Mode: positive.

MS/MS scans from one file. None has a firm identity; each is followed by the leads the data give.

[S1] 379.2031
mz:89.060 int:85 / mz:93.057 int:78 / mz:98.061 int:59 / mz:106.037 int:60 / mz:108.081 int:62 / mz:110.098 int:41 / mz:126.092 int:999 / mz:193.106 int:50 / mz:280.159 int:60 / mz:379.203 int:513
Tentative formulas, best first: C23H27N2O3+ (84% of fragment height). Top candidate: [M+H]+ of C23H26N2O3. If C23H27N2O3+: fragments: 126.092 C7H12NO+, 108.081 C7H10N+, 98.061 C5H8NO+.

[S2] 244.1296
mz:70.065 int:999 C4H8N+ / mz:88.961 int:114 / mz:99.092 int:168 C5H11N2+ / mz:130.050 int:229 C5H8NO3+ / mz:147.077 int:848 C5H11N2O3+ / mz:148.080 int:187
[M+H]+ of C10H17N3O4; probably Pro-Gln, NC(=O)CCC(NC(=O)C1CCCN1)C(=O)O or a near isomer. Class: Carboxylic acids and derivatives.
Candidates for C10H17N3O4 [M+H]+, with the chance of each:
- Pro-Gln, NC(=O)CCC(NC(=O)C1CCCN1)C(=O)O 81%
- other 19%

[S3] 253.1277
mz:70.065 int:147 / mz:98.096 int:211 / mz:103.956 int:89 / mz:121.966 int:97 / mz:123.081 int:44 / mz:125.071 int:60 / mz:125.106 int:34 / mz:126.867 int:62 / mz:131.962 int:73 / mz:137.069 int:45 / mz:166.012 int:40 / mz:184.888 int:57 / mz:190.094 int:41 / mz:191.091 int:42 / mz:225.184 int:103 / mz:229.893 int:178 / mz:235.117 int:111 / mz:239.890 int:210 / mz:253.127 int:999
Mass differences fit H2O to 235.117. Low-mass fragments fit 125.071 C6H9N2O+, 123.081 C8H11O+, 98.096 C6H12N+, 70.065 C4H8N+.

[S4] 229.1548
mz:58.065 int:21 C3H8N+ / mz:70.065 int:93 C4H8N+ / mz:156.084 int:32 / mz:162.112 int:19 C7H16NO3+ / mz:185.069 int:12 / mz:229.155 int:999 C11H21N2O3+ (precursor)
Best ion formula, uncertain: C11H21N2O3+.
Candidates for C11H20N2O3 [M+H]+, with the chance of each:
- Pro-ile, CCC(C)C(NC(=O)C1CCCN1)C(=O)O 14%
- other 86%

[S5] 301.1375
mz:72.080 int:123 C4H10N+ / mz:86.096 int:999 C5H12N+ / mz:212.053 int:79 C13H10NS+ / mz:256.079 int:48 C15H14NOS+ / mz:301.137 int:565 C17H21N2OS+ (precursor)
Tentatively Promethazine sulfoxide, CC(CN1c2ccccc2S(=O)c2ccccc21)N(C)C or a related isomer (C17H20N2OS, [M+H]+). Class: Benzothiazines.
Candidates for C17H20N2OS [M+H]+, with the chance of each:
- Promethazine sulfoxide, CC(CN1c2ccccc2S(=O)c2ccccc21)N(C)C 41%
- promazine sulfoxide, CN(C)CCCN1c2ccccc2S(=O)c2ccccc21 10%
- CN(C)CCC[N+]1([O-])c2ccccc2Sc2ccccc21 6%
- other 43%

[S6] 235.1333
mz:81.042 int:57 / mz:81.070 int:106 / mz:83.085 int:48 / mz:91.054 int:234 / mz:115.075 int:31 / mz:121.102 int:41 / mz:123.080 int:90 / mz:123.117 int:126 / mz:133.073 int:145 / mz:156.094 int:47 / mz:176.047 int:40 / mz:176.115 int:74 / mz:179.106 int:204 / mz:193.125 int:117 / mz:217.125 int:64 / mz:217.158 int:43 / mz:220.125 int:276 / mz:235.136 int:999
Low-mass fragments fit 123.117 C9H15+, 123.080 C8H11O+, 115.075 C6H11O2+, 91.054 C7H7+, 83.085 C6H11+, 81.070 C6H9+.

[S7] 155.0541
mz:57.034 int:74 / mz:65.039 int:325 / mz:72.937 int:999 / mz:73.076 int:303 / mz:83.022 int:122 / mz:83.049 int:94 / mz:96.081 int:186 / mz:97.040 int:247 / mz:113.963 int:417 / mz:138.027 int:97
Low-mass fragments fit 65.039 C5H5+, 57.034 C3H5O+.

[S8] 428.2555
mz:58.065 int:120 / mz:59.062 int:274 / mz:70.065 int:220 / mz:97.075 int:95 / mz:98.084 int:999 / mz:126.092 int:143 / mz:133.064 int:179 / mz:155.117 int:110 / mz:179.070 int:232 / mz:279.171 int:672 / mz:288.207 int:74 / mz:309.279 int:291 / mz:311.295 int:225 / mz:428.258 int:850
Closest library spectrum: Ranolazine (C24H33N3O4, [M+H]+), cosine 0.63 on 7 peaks; too weak to name it. Tentative formulas, best first: C24H34N3O4+ (70% of fragment height). Low-mass fragments fit 97.075 C5H9N2+, 70.065 C4H8N+, 58.065 C3H8N+.

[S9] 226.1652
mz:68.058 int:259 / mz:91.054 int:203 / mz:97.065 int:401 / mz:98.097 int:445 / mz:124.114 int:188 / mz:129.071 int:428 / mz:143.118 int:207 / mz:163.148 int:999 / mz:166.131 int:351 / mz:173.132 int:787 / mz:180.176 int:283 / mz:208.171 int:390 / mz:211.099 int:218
Unknown.

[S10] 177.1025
mz:79.054 int:52 C6H7+ / mz:93.069 int:48 C7H9+ / mz:94.053 int:42 / mz:94.900 int:48 / mz:100.959 int:89 / mz:121.101 int:57 C9H13+ / mz:131.085 int:95 / mz:135.117 int:68 / mz:135.927 int:147 / mz:147.045 int:50 / mz:149.096 int:56 / mz:153.937 int:55 / mz:160.076 int:999 C10H10NO+
Ion C10H13N2O+, likely [M+H]+ of C10H12N2O; structure open.
Candidates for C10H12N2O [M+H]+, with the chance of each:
- CC1(C)NC(=O)c2ccccc2N1 11%
- 4-Hydroxytryptamine, NCCc1c[nH]c2cccc(O)c12 4%
- other 85%

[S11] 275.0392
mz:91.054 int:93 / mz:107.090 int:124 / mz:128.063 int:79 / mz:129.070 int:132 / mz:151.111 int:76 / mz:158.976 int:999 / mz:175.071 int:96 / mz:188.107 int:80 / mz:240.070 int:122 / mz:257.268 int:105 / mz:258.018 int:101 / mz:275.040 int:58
Tentative formulas, best first: C16H13Cl2+ (46% of fragment height); C10H11O9+ (38% of fragment height). If C16H13Cl2+: assigned ions: 158.976 C7H5Cl2+, 129.070 C10H9+, 91.054 C7H7+.

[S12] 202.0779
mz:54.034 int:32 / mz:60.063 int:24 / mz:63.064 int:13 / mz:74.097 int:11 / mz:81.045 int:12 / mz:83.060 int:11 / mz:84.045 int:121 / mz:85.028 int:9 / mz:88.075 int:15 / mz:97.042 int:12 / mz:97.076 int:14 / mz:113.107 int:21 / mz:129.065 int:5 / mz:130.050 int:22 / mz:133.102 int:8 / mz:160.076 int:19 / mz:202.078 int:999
Low-mass fragments fit 81.045 C4H5N2+.

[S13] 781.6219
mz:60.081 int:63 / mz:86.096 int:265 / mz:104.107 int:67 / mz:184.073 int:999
Low-mass fragments fit 104.107 C5H14NO+, 86.096 C5H12N+, 60.081 C3H10N+.

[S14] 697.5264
mz:56.049 int:75 C3H6N+ / mz:59.061 int:89 C2H7N2+ / mz:71.073 int:78 / mz:83.086 int:44 C6H11+ / mz:86.096 int:999 C5H12N+ / mz:91.054 int:83 C7H7+ / mz:95.085 int:49 C7H11+ / mz:97.101 int:99 C7H13+ / mz:117.091 int:61 C6H13O2+ / mz:146.982 int:733 C2H5NaO4P+ / mz:164.992 int:41 C2H7NaO5P+ / mz:179.180 int:40 C13H23+ / mz:184.073 int:121 / mz:186.078 int:55 / mz:205.194 int:47 / mz:236.237 int:125 C16H30N+ / mz:280.264 int:137 C18H34NO+ / mz:474.470 int:63 / mz:481.167 int:64 / mz:514.459 int:538 C32H61NNaO2+ / mz:573.469 int:53 / mz:638.460 int:111 / mz:697.531 int:148 C37H75N2NaO6P+ (precursor)
Probably SM 32:1;O2, C37H75N2O6P, as [M+Na]+.

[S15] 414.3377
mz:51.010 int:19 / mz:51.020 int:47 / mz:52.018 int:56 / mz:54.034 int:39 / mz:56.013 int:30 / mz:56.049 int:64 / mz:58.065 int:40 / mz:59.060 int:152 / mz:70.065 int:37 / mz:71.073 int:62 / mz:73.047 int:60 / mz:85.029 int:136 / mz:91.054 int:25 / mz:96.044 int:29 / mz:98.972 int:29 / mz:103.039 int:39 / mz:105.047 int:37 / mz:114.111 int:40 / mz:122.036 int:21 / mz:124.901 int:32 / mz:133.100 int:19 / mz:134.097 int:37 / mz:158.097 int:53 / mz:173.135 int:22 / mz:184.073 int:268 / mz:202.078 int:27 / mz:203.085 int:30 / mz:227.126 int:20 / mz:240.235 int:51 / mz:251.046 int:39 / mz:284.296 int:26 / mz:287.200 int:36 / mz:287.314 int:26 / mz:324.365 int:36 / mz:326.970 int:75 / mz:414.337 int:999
Low-mass fragments fit 158.097 C11H12N+, 134.097 C9H12N+, 133.100 C10H13+, 103.039 C4H7O3+, 96.044 C5H6NO+, 91.054 C7H7+, 85.029 C4H5O2+, 70.065 C4H8N+, 59.060 C2H7N2+, 58.065 C3H8N+, 56.049 C3H6N+, 56.013 C2H2NO+, 54.034 C3H4N+, 52.018 C3H2N+.

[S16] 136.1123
mz:54.034 int:11 C3H4N+ / mz:67.037 int:18 / mz:67.054 int:8 C5H7+ / mz:91.055 int:15 C7H7+ / mz:98.972 int:16 / mz:108.081 int:8 C7H10N+ / mz:121.089 int:12 C8H11N+• / mz:136.112 int:999 C9H14N+ (precursor)
Composition C9H14N+; not identified further.
